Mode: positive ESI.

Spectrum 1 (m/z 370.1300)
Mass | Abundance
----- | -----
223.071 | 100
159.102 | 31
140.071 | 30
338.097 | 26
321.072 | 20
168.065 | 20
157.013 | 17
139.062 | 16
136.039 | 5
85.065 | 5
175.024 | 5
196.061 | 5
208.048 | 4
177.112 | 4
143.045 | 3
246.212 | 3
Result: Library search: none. No formula scored well. Low-mass fragments fit 159.102 C8H15O3+, 140.071 C7H10NO2+. Eluted at 99 s.

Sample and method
Organism: Zea mays, Bacillus subtilis
Mass spectrometer: Q-Exactive
Preparation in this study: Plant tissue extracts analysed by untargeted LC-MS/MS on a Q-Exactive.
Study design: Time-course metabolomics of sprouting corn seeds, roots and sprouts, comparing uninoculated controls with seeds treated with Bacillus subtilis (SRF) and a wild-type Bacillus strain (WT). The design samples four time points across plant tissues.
This injection: time: time point T1; material: root
Data set: Corn Time Laps II
Tags: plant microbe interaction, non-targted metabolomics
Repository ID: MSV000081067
